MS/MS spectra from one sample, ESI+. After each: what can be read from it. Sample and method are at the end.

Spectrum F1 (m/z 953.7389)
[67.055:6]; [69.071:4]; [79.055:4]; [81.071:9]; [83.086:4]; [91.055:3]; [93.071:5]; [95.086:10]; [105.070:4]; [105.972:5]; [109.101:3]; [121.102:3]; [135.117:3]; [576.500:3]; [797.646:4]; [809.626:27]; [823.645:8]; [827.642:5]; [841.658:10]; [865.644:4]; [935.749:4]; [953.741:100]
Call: Tentative composition C57H102NaO9+. This ion alone may not settle the call. Elutes at 302 s.
Annotated peaks: m/z 67.055 C5H7+; m/z 69.071 C5H9+; m/z 79.055 C6H7+; m/z 81.071 C6H9+; m/z 83.086 C6H11+; m/z 91.055 C7H7+; m/z 93.071 C7H9+; m/z 95.086 C7H11+; m/z 105.070 C8H9+; m/z 109.101 C8H13+; m/z 121.102 C9H13+; m/z 135.117 C10H15+; m/z 797.646 C54H85O4+ loss of C3H17NaO5; m/z 823.645 C50H88NaO7+ loss of C7H14O2; m/z 953.741 precursor

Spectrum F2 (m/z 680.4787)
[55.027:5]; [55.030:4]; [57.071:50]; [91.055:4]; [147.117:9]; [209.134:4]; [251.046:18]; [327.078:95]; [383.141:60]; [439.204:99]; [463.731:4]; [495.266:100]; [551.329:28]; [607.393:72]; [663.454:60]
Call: Tentative composition C42H67NO4P+. Likely class: Organic phosphoric acids and derivatives. Elutes at 303 s.
Annotated peaks: m/z 57.071 C4H9+; m/z 91.055 C7H7+; m/z 147.117 C11H15+; m/z 209.134 C16H17+; m/z 439.204 C26H32O4P+; m/z 551.329 C34H48O4P+ loss of C8H19N; m/z 607.393 C38H56O4P+ loss of C4H11N; m/z 663.454 C42H64O4P+ loss of NH3

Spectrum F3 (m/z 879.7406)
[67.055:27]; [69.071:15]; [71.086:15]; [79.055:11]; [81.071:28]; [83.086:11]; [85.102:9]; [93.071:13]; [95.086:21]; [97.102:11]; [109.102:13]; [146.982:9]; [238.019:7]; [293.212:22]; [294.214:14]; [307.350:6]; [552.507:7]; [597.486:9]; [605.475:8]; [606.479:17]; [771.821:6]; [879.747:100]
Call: C55H100NaO6+; most likely C55H100O6 as [M+Na]+. No structure assigned. Likely class: Glycerolipids. A better scan would help confirm this. Elutes at 322 s.
Annotated peaks: m/z 67.055 C5H7+; m/z 69.071 C5H9+; m/z 71.086 C5H11+; m/z 79.055 C6H7+; m/z 81.071 C6H9+; m/z 83.086 C6H11+; m/z 85.102 C6H13+; m/z 93.071 C7H9+; m/z 95.086 C7H11+; m/z 97.102 C7H13+; m/z 109.102 C8H13+; m/z 293.212 C18H29O3+; m/z 597.486 C37H66NaO4+; m/z 605.475 C35H66NaO6+; m/z 879.747 precursor

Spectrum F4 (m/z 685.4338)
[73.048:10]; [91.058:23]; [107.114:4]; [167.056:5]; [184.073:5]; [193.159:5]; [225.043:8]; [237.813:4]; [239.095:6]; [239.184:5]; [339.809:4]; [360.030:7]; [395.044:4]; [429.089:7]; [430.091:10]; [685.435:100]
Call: Reads as siloxane background ion. A better scan would help confirm this. Elutes at 327 s.

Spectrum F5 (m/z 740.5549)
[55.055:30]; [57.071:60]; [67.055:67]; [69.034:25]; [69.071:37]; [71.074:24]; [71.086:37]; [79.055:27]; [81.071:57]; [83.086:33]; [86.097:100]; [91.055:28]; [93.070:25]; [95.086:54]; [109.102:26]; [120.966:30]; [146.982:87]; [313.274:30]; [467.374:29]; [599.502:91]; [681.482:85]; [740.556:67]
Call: C40H80NNaO7P+; most likely C40H80NO7P as [M+Na]+. No structure assigned. Likely class: Glycerophospholipids. Elutes at 327 s.
Annotated peaks: m/z 55.055 C4H7+; m/z 57.071 C4H9+; m/z 67.055 C5H7+; m/z 69.034 C4H5O+; m/z 69.071 C5H9+; m/z 71.086 C5H11+; m/z 79.055 C6H7+; m/z 81.071 C6H9+; m/z 83.086 C6H11+; m/z 86.097 C5H12N+; m/z 91.055 C7H7+; m/z 93.070 C7H9+; m/z 95.086 C7H11+; m/z 109.102 C8H13+; m/z 146.982 C2H5NaO4P+; m/z 313.274 C19H37O3+; m/z 740.556 precursor

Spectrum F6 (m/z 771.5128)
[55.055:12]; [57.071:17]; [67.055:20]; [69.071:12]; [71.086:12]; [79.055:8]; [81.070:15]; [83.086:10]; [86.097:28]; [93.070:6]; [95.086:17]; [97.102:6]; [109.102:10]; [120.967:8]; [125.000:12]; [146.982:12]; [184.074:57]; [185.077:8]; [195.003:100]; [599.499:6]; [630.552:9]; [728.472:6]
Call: Small ions: 109.102 C8H13+, 97.102 C7H13+, 95.086 C7H11+, 93.070 C7H9+, 86.097 C5H12N+, 83.086 C6H11+, 81.070 C6H9+, 79.055 C6H7+, 71.086 C5H11+, 69.071 C5H9+, 67.055 C5H7+, 57.071 C4H9+, 55.055 C4H7+. Elutes at 327 s.

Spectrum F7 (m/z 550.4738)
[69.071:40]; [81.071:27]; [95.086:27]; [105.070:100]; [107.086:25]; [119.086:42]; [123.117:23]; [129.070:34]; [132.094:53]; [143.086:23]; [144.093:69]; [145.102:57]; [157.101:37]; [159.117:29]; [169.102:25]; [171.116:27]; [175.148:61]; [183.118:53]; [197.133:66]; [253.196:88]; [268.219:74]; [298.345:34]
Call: Small ions: 169.102 C13H13+, 159.117 C12H15+, 145.102 C11H13+, 143.086 C11H11+, 129.070 C10H9+, 123.117 C9H15+, 119.086 C9H11+, 107.086 C8H11+, 105.070 C8H9+, 95.086 C7H11+, 81.071 C6H9+, 69.071 C5H9+. Elutes at 314 s.

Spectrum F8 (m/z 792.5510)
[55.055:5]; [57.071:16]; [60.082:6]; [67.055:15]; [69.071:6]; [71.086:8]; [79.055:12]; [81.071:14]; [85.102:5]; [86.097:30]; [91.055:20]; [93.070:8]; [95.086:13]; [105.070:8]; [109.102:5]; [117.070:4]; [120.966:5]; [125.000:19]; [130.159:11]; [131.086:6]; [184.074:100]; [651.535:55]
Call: Tentative composition C45H79NO8P+. Likely class: Glycerophospholipids. Elutes at 325 s.
Annotated peaks: m/z 55.055 C4H7+; m/z 57.071 C4H9+; m/z 60.082 C3H10N+; m/z 67.055 C5H7+; m/z 69.071 C5H9+; m/z 71.086 C5H11+; m/z 79.055 C6H7+; m/z 81.071 C6H9+; m/z 85.102 C6H13+; m/z 86.097 C5H12N+; m/z 91.055 C7H7+; m/z 93.070 C7H9+; m/z 95.086 C7H11+; m/z 105.070 C8H9+; m/z 109.102 C8H13+; m/z 117.070 C9H9+; m/z 125.000 C2H6O4P+; m/z 130.159 C8H20N+; m/z 131.086 C10H11+; m/z 184.074 C5H15NO4P+

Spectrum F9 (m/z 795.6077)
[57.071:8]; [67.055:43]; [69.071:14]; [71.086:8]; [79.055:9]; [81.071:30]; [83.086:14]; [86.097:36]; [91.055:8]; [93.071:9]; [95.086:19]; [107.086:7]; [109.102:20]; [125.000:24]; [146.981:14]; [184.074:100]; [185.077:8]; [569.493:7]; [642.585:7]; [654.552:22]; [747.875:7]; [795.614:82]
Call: Likely the lipid PC O-38:5 (C46H84NO7P, [M+H]+). The selected precursor is its M+1 isotope peak. Elutes at 315 s.

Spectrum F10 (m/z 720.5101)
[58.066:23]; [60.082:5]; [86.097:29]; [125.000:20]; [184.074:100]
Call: Small ions: 86.097 C5H12N+, 60.082 C3H10N+, 58.066 C3H8N+. Elutes at 307 s.

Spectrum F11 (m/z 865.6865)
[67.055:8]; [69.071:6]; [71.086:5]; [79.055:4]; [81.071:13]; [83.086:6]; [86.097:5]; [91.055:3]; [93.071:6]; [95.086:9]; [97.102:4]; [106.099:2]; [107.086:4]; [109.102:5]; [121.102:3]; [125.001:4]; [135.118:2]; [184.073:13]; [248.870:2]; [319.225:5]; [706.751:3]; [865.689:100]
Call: Small ions: 135.118 C10H15+, 121.102 C9H13+, 109.102 C8H13+, 107.086 C8H11+, 97.102 C7H13+, 95.086 C7H11+, 93.071 C7H9+, 91.055 C7H7+, 86.097 C5H12N+, 83.086 C6H11+, 81.071 C6H9+, 79.055 C6H7+, 71.086 C5H11+, 69.071 C5H9+, 67.055 C5H7+. Elutes at 320 s.

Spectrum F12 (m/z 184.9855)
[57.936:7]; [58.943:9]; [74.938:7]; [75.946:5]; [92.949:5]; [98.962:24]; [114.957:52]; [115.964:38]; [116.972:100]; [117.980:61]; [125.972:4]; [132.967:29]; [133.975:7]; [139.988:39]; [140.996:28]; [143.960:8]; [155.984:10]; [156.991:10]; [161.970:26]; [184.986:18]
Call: Reads as inorganic or metal-containing ion. Elutes at 308 s.

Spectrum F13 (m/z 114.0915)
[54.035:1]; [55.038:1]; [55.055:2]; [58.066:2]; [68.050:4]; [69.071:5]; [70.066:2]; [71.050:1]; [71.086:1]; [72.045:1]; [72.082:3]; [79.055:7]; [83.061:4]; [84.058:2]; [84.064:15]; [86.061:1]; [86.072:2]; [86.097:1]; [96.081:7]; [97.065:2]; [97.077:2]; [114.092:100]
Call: Ion formula C6H12NO+; adduct and structure open. Elutes at 325 s.
Annotated peaks: m/z 54.035 C3H4N+ loss of C3H8O; m/z 55.055 C4H7+ loss of C2H5NO; m/z 58.066 C3H8N+ loss of C3H4O; m/z 68.050 C4H6N+ loss of C2H6O; m/z 69.071 C5H9+ loss of CH3NO; m/z 70.066 C4H8N+ loss of C2H4O; m/z 71.050 C4H7O+ loss of C2H5N; m/z 71.086 C5H11+ loss of HNCO; m/z 72.045 C3H6NO+ loss of C3H6; m/z 72.082 C4H10N+ loss of C2H2O; m/z 79.055 C6H7+ loss of H2O + NH3; m/z 86.061 C4H8NO+ loss of C2H4; m/z 86.097 C5H12N+ loss of CO; m/z 96.081 C6H10N+ loss of H2O; m/z 97.065 C6H9O+ loss of NH3; m/z 114.092 precursor

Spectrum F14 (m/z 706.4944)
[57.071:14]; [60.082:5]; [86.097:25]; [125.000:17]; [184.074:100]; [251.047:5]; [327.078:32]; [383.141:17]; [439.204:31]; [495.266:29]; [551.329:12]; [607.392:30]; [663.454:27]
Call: Small ions: 86.097 C5H12N+, 57.071 C4H9+. Elutes at 305 s.

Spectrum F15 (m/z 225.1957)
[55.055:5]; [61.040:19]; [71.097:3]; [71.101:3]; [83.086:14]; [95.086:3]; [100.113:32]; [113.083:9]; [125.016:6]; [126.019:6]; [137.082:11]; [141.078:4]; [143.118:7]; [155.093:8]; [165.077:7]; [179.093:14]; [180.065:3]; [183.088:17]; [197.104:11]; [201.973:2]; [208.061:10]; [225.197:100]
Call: Best structure, with high confidence: Dicyclohexylurea, O=C(NC1CCCCC1)NC1CCCCC1 (C13H24N2O, [M+H]+). Elutes at 324 s.

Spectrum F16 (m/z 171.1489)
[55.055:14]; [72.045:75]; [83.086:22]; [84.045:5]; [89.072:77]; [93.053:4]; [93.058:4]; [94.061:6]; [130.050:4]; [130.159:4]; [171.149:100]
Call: C9H19N2O+; most likely C9H18N2O as [M+H]+. No structure assigned. Elutes at 310 s.
Annotated peaks: m/z 55.055 C4H7+ loss of C5H12N2O; m/z 72.045 C3H6NO+ loss of C6H13N; m/z 83.086 C6H11+ loss of C3H8N2O; m/z 84.045 C4H6NO+ loss of C5H13N; m/z 89.072 C3H9N2O+ loss of C6H10; m/z 171.149 precursor
Possible structures for C9H18N2O [M+H]+ (probability): 3-Cyclohexyl-1,1-dimethylurea, CN(C)C(=O)NC1CCCCC1 (0.27); something else (0.73)

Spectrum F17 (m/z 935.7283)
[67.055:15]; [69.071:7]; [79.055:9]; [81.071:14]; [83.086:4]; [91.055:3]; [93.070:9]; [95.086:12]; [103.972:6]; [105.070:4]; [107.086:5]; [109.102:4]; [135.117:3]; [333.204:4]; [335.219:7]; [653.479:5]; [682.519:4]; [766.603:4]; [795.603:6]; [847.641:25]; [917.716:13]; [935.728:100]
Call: Small ions: 135.117 C10H15+, 109.102 C8H13+, 107.086 C8H11+, 105.070 C8H9+, 95.086 C7H11+, 93.070 C7H9+, 91.055 C7H7+, 83.086 C6H11+, 81.071 C6H9+, 79.055 C6H7+, 69.071 C5H9+, 67.055 C5H7+. Elutes at 306 s.

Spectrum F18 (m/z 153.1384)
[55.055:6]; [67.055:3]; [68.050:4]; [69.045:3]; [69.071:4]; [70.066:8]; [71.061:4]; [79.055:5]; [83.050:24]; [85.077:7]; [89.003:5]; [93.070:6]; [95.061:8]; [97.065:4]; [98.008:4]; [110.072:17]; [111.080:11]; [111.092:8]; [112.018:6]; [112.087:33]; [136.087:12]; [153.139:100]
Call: Tentative composition C9H17N2+. A better scan would help confirm this. Elutes at 311 s.

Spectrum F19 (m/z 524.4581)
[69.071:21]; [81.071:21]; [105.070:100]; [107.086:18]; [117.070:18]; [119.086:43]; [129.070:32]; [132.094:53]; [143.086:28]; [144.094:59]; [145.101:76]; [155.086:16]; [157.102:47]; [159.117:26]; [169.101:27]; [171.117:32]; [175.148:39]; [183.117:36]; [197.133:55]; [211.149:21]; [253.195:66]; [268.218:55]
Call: Candidate ion formulas, none certain: C32H63NO2P+ 0.12. Small ions: 171.117 C13H15+, 169.101 C13H13+, 159.117 C12H15+, 157.102 C12H13+, 155.086 C12H11+, 145.101 C11H13+, 143.086 C11H11+, 129.070 C10H9+, 119.086 C9H11+, 117.070 C9H9+, 107.086 C8H11+, 105.070 C8H9+, 81.071 C6H9+, 69.071 C5H9+. Elutes at 307 s.

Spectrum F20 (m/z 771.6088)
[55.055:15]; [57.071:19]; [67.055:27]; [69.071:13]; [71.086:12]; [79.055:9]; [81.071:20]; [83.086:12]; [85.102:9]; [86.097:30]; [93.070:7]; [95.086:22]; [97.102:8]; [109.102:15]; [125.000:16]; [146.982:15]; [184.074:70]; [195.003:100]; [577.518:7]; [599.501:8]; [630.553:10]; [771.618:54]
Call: Small ions: 109.102 C8H13+, 97.102 C7H13+, 95.086 C7H11+, 93.070 C7H9+, 86.097 C5H12N+, 85.102 C6H13+, 83.086 C6H11+, 81.071 C6H9+, 79.055 C6H7+, 71.086 C5H11+, 69.071 C5H9+, 67.055 C5H7+, 57.071 C4H9+, 55.055 C4H7+. Elutes at 329 s.

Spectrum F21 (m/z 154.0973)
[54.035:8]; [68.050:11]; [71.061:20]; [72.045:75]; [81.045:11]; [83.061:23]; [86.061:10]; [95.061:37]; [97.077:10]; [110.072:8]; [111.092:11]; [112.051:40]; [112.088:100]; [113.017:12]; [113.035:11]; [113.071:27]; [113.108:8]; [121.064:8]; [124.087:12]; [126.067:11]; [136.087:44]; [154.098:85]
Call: [M+H]+ of C7H11N3O; best candidate, uncertain: N-Acetylhistamine, CC(=O)NCCc1c[nH]cn1. Elutes at 301 s.
Annotated peaks: m/z 54.035 C3H4N+ loss of C4H8N2O; m/z 68.050 C4H6N+ loss of C3H6N2O; m/z 71.061 C3H7N2+ loss of C4H5NO; m/z 72.045 C3H6NO+ loss of C4H6N2; m/z 81.045 C4H5N2+ loss of C3H7NO; m/z 83.061 C4H7N2+ loss of C3H5NO; m/z 86.061 C4H8NO+ loss of C3H4N2; m/z 95.061 C5H7N2+ loss of C2H5NO; m/z 97.077 C5H9N2+ loss of C2H3NO; m/z 110.072 C5H8N3+ loss of C2H4O; m/z 111.092 C6H11N2+ loss of HNCO; m/z 112.051 C4H6N3O+ loss of C3H6; m/z 112.088 C5H10N3+ loss of C2H2O; m/z 113.071 C5H9N2O+ loss of C2H3N; m/z 124.087 C6H10N3+ loss of CH2O; m/z 126.067 C5H8N3O+ loss of C2H4; m/z 136.087 C7H10N3+ loss of H2O; m/z 154.098 precursor
Possible structures for C7H11N3O [M+H]+ (probability): N-Acetylhistamine, CC(=O)NCCc1c[nH]cn1 (0.62); something else (0.38)

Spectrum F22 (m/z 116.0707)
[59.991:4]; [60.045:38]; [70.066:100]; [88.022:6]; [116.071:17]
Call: [M+H]+ of C5H9NO2, probably Proline, O=C(O)C1CCCN1. Likely class: Carboxylic acids and derivatives. Elutes at 316 s.
Annotated peaks: m/z 60.045 C2H6NO+ loss of C3H4O; m/z 70.066 C4H8N+ pyrrolinium (proline/pyrrolidine immonium); m/z 116.071 precursor
Possible structures for C5H9NO2 [M+H]+ (probability): Proline, O=C(O)C1CCCN1 (0.85); something else (0.15)

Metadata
Source: Mus musculus
MS platform: Q Exactive Plus
Sample metadata: method: C8 reverse phase, positive polarity, ddMS2, Q Exactive Plus; extract: methanol-water then dichloromethane-methanol; latitude and longitude as deposited: 35.19 N, 97.44 W; treatment: uninfected control; material: lung tissue; health: healthy
Title: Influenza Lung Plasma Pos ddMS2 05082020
